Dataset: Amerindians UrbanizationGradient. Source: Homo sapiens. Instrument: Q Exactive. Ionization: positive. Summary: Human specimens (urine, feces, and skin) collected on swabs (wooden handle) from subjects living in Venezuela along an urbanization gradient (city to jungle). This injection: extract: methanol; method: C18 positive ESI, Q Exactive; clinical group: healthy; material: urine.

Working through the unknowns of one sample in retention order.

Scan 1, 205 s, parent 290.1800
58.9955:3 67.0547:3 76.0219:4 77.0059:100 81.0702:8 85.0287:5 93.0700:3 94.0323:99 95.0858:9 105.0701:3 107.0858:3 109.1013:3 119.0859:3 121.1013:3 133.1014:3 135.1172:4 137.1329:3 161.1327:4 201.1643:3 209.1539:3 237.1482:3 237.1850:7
Ion formula probably C14H28NO3S+.
Peak assignments: 77.0059 C2H5OS+ | 81.0702 C6H9+ | 85.0287 C4H5O2+ | 94.0323 C2H8NOS+ | 95.0858 C7H11+ | 135.1172 C10H15+ | 161.1327 C12H17+

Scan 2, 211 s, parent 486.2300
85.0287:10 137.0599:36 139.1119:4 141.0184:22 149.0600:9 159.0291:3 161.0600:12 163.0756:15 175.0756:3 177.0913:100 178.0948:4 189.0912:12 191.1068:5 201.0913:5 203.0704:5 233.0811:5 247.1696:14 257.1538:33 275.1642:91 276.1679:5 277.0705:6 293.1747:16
Tentative formulas, best first: C18H36N3O12+, score 0.59. If C18H36N3O12+: peaks explained: 293.1747 C17H25O4+, 275.1642 C17H23O3+, 257.1538 C17H21O2+, 247.1696 C16H23O2+, 233.0811 C13H13O4+, 203.0704 C12H11O3+, 201.0913 C13H13O2+, 191.1068 C12H15O2+, 189.0912 C12H13O2+, 177.0913 C11H13O2+, 163.0756 C10H11O2+, 161.0600 C10H9O2+, 149.0600 C9H9O2+, 141.0184 C6H5O4+, 137.0599 C8H9O2+, 85.0287 C4H5O2+.

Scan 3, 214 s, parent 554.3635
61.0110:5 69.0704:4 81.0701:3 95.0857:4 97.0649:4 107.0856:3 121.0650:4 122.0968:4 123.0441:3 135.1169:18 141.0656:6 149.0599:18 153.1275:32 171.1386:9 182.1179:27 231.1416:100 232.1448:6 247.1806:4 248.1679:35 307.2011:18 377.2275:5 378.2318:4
Small ions: 171.1386 C10H19O2+, 153.1275 C10H17O+, 141.0656 C6H9N2O2+, 135.1169 C10H15+.

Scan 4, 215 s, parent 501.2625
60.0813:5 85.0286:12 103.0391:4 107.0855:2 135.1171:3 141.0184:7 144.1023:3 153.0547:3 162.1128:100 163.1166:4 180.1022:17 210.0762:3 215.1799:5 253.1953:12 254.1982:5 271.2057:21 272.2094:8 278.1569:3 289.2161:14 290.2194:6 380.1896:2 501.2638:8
Small ions: 162.1128 C7H16NO3+, 85.0286 C4H5O2+.

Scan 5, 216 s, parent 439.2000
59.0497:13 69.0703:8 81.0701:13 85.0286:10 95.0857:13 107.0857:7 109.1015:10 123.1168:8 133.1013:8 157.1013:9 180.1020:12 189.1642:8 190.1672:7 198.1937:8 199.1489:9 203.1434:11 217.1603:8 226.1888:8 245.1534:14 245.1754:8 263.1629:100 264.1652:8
Small ions: 157.1013 C12H13+, 133.1013 C10H13+, 123.1168 C9H15+, 109.1015 C8H13+, 107.0857 C8H11+, 95.0857 C7H11+, 85.0286 C4H5O2+, 81.0701 C6H9+, 69.0703 C5H9+, 59.0497 C3H7O+.

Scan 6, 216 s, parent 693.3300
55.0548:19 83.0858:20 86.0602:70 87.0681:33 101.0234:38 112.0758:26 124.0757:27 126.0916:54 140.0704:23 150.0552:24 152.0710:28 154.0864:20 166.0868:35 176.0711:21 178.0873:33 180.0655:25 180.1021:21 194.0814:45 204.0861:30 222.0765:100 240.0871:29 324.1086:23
Small ions: 152.0710 C8H10NO2+, 126.0916 C7H12NO+, 112.0758 C6H10NO+, 101.0234 C4H5O3+, 86.0602 C4H8NO+, 83.0858 C6H11+, 55.0548 C4H7+.

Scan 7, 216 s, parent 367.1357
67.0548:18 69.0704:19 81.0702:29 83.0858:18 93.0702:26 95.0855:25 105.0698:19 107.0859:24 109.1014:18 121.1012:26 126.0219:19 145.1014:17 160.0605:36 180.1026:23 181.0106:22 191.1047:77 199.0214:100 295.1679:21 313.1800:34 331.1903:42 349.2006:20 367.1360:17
Ion formula probably C16H24NaO8+. This scan alone may not settle the call.
Peak assignments: 67.0548 C5H7+ | 69.0704 C5H9+ | 81.0702 C6H9+ | 83.0858 C6H11+ | 93.0702 C7H9+ | 95.0855 C7H11+ | 105.0698 C8H9+ | 107.0859 C8H11+ | 109.1014 C8H13+ | 121.1012 C9H13+ | 145.1014 C11H13+ | 181.0106 C6H6NaO5+ | 191.1047 C10H16NaO2+ | 199.0214 C6H8NaO6+ | 367.1360 C16H24NaO8+ precursor

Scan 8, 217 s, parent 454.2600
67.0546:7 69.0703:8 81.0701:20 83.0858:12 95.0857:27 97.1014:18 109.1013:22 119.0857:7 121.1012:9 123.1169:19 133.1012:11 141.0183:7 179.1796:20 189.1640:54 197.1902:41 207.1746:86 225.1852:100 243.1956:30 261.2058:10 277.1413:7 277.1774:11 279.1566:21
Tentative formulas, best first: C27H36NO5+, score 0.70. If C27H36NO5+: fragment formulas: 261.2058 C14H29O4+, 243.1956 C14H27O3+, 225.1852 C14H25O2+, 207.1746 C14H23O+, 197.1902 C13H25O+, 189.1640 C14H21+, 179.1796 C13H23+, 141.0183 C6H5O4+, 133.1012 C10H13+, 123.1169 C9H15+, 121.1012 C9H13+, 119.0857 C9H11+, 109.1013 C8H13+, 97.1014 C7H13+, 95.0857 C7H11+, 83.0858 C6H11+, 81.0701 C6H9+, 69.0703 C5H9+, 67.0546 C5H7+.

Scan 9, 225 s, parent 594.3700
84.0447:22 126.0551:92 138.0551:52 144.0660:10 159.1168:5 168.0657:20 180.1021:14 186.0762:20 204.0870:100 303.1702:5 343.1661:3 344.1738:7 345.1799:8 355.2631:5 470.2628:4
Small ions: 144.0660 C6H10NO3+, 138.0551 C7H8NO2+, 126.0551 C6H8NO2+, 84.0447 C4H6NO+. Possible markers: 84.0447 (glutamate or glutamine fragment).

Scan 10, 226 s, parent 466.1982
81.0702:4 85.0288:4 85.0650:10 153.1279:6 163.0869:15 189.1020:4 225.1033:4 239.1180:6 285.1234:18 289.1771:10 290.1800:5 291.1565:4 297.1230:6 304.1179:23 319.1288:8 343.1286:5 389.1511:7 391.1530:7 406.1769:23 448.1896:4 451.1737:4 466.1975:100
C25H28N3O6+; most likely C25H27N3O6 as [M+H]+. No structure assigned.
Possible structures for C25H27N3O6 [M+H]+ (probability): Uroerythrin, C=CC1=C(C)C(=O)N=C1C=c1[nH]c(=Cc2[nH]c(O)c(C)c2CCC(=O)O)c(CCC(=O)O)c1C: 7% | C=CC1=C(C)C(C=c2[nH]c(=Cc3[nH]c(O)c(C)c3CCC(=O)O)c(CCC(=O)O)c2C)=NC1=O: 4% | C=CC1=C(C)C(=Cc2[nH]c(C=C3NC(=O)C(C)=C3CCC(=O)O)c(CCC(=O)O)c2C)NC1=O: 4% | C=CC1=C(C)C(=O)NC1=Cc1[nH]c(C=C2NC(=O)C(C)=C2CCC(=O)O)c(CCC(=O)O)c1C: 4% | something else: 81%
Peak assignments: 81.0702 C6H9+ | 85.0288 C4H5O2+ | 85.0650 C5H9O+ | 153.1279 C10H17O+ | 163.0869 C9H11N2O+ | 189.1020 C11H13N2O+ | 225.1033 C14H13N2O+ | 239.1180 C15H15N2O+ | 285.1234 C16H17N2O3+ | 297.1230 C17H17N2O3+ | 304.1179 C16H18NO5+ | 319.1288 C16H19N2O5+ | 343.1286 C18H19N2O5+ | 389.1511 C23H21N2O4+ (loss of C2H7NO2) | 406.1769 C23H24N3O4+ (loss of C2H4O2) | 448.1896 C25H26N3O5+ (loss of H2O) | 451.1737 C24H25N3O6+• | 466.1975 C25H28N3O6+ precursor

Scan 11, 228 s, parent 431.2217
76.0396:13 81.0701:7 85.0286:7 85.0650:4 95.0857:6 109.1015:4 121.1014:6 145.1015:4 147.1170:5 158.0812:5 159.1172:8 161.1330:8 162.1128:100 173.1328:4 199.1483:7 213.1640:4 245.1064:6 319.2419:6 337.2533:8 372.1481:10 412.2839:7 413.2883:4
Neutral losses: C3H9N to 372.1481. Small ions: 162.1128 C7H16NO3+, 161.1330 C12H17+, 159.1172 C12H15+, 147.1170 C11H15+, 121.1014 C9H13+, 95.0857 C7H11+, 85.0286 C4H5O2+, 81.0701 C6H9+, 76.0396 C2H6NO2+. Tentative formulas, best first: C20H35N2O6S+, score 0.16.

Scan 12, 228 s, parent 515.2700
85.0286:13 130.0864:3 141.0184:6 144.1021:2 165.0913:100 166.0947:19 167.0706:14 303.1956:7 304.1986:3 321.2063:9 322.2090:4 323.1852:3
Ion formula probably C25H40NO10+. The selected precursor is its M+1 isotope peak.

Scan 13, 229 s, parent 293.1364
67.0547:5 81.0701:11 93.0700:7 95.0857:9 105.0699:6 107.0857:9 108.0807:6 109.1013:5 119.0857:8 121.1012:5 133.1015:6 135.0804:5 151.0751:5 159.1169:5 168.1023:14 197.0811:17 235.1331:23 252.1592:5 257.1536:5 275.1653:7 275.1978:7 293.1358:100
Ion formula probably C14H22NaO5+.
Peak assignments: 67.0547 C5H7+ | 81.0701 C6H9+ | 93.0700 C7H9+ | 95.0857 C7H11+ | 105.0699 C8H9+ | 107.0857 C8H11+ | 109.1013 C8H13+ | 119.0857 C9H11+ | 121.1012 C9H13+ | 133.1015 C10H13+ | 135.0804 C9H11O+ | 151.0751 C9H11O2+ | 159.1169 C12H15+ | 197.0811 C10H13O4+ (loss of C4H9NaO) | 235.1331 C14H19O3+ (loss of H3NaO2) | 293.1358 C14H22NaO5+ precursor

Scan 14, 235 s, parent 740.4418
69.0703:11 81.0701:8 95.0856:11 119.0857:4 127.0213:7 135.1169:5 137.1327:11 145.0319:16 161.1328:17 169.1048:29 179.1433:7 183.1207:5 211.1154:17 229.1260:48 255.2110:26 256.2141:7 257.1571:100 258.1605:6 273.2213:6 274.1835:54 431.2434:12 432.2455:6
Small ions: 161.1328 C12H17+, 137.1327 C10H17+, 135.1169 C10H15+, 95.0856 C7H11+, 81.0701 C6H9+, 69.0703 C5H9+.

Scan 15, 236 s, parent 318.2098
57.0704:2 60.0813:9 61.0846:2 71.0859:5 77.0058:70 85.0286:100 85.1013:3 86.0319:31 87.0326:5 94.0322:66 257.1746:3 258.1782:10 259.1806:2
Composition C16H32NO3S+; not identified further. This scan alone may not settle the call.
Peak assignments: 60.0813 C3H10N+ | 71.0859 C5H11+ | 77.0058 C2H5OS+ | 85.0286 C4H5O2+ | 94.0322 C2H8NOS+

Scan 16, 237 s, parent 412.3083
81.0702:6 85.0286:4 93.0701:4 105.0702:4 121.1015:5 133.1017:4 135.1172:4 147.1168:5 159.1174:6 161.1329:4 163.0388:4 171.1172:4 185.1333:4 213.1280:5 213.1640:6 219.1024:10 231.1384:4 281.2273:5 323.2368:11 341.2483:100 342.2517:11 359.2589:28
[M+NH4]+ of C23H38O5; probably Norcholic acid, CC(CC(=O)O)C1CCC2C3C(O)CC4CC(O)CCC4(C)C3CC(O)C12C or a near isomer. Class: Steroids and steroid derivatives. This scan alone may not settle the call.
Possible structures for C23H38O5 [M+NH4]+ (probability): Norcholic acid, CC(CC(=O)O)C1CCC2C3C(O)CC4CC(O)CCC4(C)C3CC(O)C12C: 43% | CC(CCC(=O)O)C1CCC2C1C(O)CC1C2C(O)CC2CC(O)CCC21C: 7% | CC(CCC(=O)O)C1CCC2C3C(O)CC4CC(O)CCC4C3CC(O)C12C: 4% | Noravicholic acid, CC(CC(=O)O)C1C(O)CC2C3C(O)CC4CC(O)CCC4(C)C3CCC21C: 4% | CC(CCC(=O)O)C1C(O)CC2C1CCC1C2C(O)CC2CC(O)CCC21C: 3% | something else: 39%
Peak assignments: 81.0702 C6H9+ | 85.0286 C4H5O2+ | 93.0701 C7H9+ | 105.0702 C8H9+ | 121.1015 C9H13+ | 133.1017 C10H13+ | 135.1172 C10H15+ | 147.1168 C11H15+ | 159.1174 C12H15+ | 161.1329 C12H17+ | 163.0388 C9H7O3+ | 171.1172 C13H15+ | 185.1333 C14H17+ | 213.1280 C15H17O+ | 213.1640 C16H21+ | 219.1024 C13H15O3+ | 281.2273 C21H29+ | 323.2368 C23H31O+ (loss of H11NO4) | 341.2483 C23H33O2+ (loss of H9NO3) | 359.2589 C23H35O3+ (loss of 2 H2O + NH3)

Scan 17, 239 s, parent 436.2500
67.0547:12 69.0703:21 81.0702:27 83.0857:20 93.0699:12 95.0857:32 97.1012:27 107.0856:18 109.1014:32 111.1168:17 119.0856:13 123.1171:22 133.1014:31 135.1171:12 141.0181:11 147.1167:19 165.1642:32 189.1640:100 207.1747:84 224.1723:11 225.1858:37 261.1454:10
Small ions: 165.1642 C12H21+, 147.1167 C11H15+, 135.1171 C10H15+, 133.1014 C10H13+, 123.1171 C9H15+, 119.0856 C9H11+, 111.1168 C8H15+, 109.1014 C8H13+, 107.0856 C8H11+, 97.1012 C7H13+, 95.0857 C7H11+, 93.0699 C7H9+, 83.0857 C6H11+, 81.0702 C6H9+, 69.0703 C5H9+, 67.0547 C5H7+. Tentative formulas, best first: C27H34NO4+, score 0.33.

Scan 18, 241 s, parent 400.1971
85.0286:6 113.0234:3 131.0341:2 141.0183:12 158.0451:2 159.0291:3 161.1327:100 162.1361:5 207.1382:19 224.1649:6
[M+NH4]+ of C19H26O8; probably CC(C)Cc1ccc(C(C)C(=O)OC2OC(C(=O)O)C(O)C(O)C2O)cc1 or a near isomer. Class: Organooxygen compounds.
Possible structures for C19H26O8 [M+NH4]+ (probability): CC(C)Cc1ccc(C(C)C(=O)OC2OC(C(=O)O)C(O)C(O)C2O)cc1: 71% | something else: 29%
Peak assignments: 85.0286 C4H5O2+ | 141.0183 C6H5O4+ | 161.1327 C12H17+ | 207.1382 C13H19O2+ | 224.1649 C13H22NO2+

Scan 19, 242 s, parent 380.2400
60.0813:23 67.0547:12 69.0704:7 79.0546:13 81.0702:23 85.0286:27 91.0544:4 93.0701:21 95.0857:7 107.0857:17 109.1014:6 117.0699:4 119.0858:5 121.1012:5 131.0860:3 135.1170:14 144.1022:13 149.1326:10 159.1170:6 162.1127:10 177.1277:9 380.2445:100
Small ions: 162.1127 C7H16NO3+, 159.1170 C12H15+, 149.1326 C11H17+, 144.1022 C7H14NO2+, 135.1170 C10H15+, 131.0860 C10H11+, 121.1012 C9H13+, 119.0858 C9H11+, 117.0699 C9H9+, 109.1014 C8H13+, 107.0857 C8H11+, 95.0857 C7H11+, 93.0701 C7H9+, 91.0544 C7H7+, 85.0286 C4H5O2+, 81.0702 C6H9+, 79.0546 C6H7+, 69.0704 C5H9+, 67.0547 C5H7+, 60.0813 C3H10N+. Possible markers: 85.0286 (the acylcarnitine marker).

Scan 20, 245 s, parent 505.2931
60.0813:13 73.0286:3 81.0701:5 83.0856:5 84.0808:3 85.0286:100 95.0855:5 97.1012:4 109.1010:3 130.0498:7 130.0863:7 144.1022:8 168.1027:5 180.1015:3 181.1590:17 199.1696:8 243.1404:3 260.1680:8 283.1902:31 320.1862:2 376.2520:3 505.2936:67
Small ions: 144.1022 C7H14NO2+, 130.0498 C5H8NO3+, 95.0855 C7H11+, 85.0286 C4H5O2+, 81.0701 C6H9+, 60.0813 C3H10N+. Possible markers: 85.0286 (the acylcarnitine marker). Tentative formulas, best first: C27H41N2O7+, score 0.08.

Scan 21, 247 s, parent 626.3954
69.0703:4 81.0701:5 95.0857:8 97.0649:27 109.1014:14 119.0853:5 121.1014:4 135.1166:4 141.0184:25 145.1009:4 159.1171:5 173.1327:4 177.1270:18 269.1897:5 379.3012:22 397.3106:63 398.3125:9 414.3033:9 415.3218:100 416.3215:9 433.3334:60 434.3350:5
Small ions: 159.1171 C12H15+, 109.1014 C8H13+, 97.0649 C6H9O+, 95.0857 C7H11+, 81.0701 C6H9+. Tentative formulas, best first: C39H52N3O4+, score 0.16.

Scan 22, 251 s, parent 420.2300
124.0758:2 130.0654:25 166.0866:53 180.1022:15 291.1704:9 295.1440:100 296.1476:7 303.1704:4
Ion formula probably C25H30N3O3+.
Peak assignments: 130.0654 C9H8N+ | 166.0866 C9H12NO2+ | 180.1022 C10H14NO2+ | 291.1704 C16H23N2O3+ | 295.1440 C18H19N2O2+ | 303.1704 C17H23N2O3+
